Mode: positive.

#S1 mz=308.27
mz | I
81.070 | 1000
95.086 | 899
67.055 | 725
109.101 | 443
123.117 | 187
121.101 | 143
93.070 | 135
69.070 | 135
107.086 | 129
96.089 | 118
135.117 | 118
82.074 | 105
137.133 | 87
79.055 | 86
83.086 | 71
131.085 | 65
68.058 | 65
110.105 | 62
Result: By mass alone: 137.133 C10H17+, 123.117 C9H15+, 109.101 C8H13+, 107.086 C8H11+, 95.086 C7H11+, 93.070 C7H9+, 83.086 C6H11+, 81.070 C6H9+, 79.055 C6H7+, 69.070 C5H9+, 67.055 C5H7+. Formula: undetermined. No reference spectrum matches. It comes off at 416 s.

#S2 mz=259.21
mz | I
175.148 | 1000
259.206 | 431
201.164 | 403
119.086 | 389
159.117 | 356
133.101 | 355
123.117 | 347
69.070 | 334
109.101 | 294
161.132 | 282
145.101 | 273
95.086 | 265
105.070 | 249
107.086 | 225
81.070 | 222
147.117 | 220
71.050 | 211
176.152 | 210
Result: By mass alone: 71.050 C4H7O+, 69.070 C5H9+. Formula: undetermined. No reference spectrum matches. It comes off at 419 s.

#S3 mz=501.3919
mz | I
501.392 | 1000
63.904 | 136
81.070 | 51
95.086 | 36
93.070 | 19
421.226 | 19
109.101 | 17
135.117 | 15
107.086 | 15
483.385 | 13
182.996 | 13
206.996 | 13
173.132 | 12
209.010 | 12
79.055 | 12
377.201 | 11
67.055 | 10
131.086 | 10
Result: By mass alone: 173.132 C13H17+, 131.086 C10H11+, 109.101 C8H13+, 107.086 C8H11+, 95.086 C7H11+, 93.070 C7H9+, 81.070 C6H9+, 79.055 C6H7+, 67.055 C5H7+. Formula: undetermined. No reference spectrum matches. It comes off at 399 s.

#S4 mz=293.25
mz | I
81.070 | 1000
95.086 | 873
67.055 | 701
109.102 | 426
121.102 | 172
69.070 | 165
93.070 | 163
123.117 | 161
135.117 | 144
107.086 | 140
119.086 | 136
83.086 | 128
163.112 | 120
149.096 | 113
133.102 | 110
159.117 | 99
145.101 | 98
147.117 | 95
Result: By mass alone: 119.086 C9H11+, 93.070 C7H9+, 83.086 C6H11+, 81.070 C6H9+, 69.070 C5H9+, 67.055 C5H7+. Formula: undetermined. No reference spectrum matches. It comes off at 398 s.

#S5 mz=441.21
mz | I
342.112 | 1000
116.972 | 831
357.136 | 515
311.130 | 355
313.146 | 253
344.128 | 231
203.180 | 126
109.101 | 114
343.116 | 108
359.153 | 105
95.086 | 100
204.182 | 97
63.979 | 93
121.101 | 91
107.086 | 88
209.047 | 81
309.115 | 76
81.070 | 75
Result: By mass alone: 109.101 C8H13+, 107.086 C8H11+, 95.086 C7H11+, 81.070 C6H9+. Formula: undetermined. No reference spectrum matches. It comes off at 418 s.

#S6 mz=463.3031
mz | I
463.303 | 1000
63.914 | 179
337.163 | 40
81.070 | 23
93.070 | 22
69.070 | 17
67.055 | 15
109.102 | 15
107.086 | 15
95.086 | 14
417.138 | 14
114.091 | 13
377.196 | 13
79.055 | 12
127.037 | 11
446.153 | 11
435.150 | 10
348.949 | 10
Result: By mass alone: 114.091 C6H12NO+, 109.102 C8H13+, 107.086 C8H11+, 95.086 C7H11+, 93.070 C7H9+, 81.070 C6H9+, 79.055 C6H7+, 69.070 C5H9+, 67.055 C5H7+. Formula: undetermined. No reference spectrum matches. It comes off at 390 s.

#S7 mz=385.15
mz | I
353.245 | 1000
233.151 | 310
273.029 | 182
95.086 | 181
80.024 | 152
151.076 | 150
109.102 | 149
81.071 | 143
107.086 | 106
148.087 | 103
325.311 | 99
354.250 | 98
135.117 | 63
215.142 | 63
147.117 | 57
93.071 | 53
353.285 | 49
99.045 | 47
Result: By mass alone: 151.076 C9H11O2+, 148.087 C8H10N3+, 147.117 C11H15+, 109.102 C8H13+, 107.086 C8H11+, 95.086 C7H11+, 81.071 C6H9+, 80.024 C3H2N3+. Formula: undetermined. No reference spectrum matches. It comes off at 411 s.

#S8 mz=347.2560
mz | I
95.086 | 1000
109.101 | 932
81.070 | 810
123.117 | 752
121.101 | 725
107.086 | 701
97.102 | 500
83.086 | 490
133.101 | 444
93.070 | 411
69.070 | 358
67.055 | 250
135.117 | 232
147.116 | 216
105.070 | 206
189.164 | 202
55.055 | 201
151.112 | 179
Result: By mass alone: 151.112 C10H15O+, 123.117 C9H15+, 109.101 C8H13+, 107.086 C8H11+, 105.070 C8H9+, 97.102 C7H13+, 95.086 C7H11+, 93.070 C7H9+, 83.086 C6H11+, 81.070 C6H9+, 69.070 C5H9+, 67.055 C5H7+, 55.055 C4H7+. Formula: undetermined. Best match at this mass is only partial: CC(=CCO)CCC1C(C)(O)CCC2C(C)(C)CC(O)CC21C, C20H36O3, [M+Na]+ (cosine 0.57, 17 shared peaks). It comes off at 417 s.

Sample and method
Species: Euphorbiaceae
Mass spectrometer: Q-Exactive Plus
Preparation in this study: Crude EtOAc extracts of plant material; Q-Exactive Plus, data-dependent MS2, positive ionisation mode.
Sample: method: Q-Exactive Plus, ddMS2, positive mode; material: plant crude extract; extract: ethyl acetate; setting: New Caledonia
Dataset: New Caledonian Euphorbiaceae part1
Keywords: euphorbiaceae, new-caledonia
MassIVE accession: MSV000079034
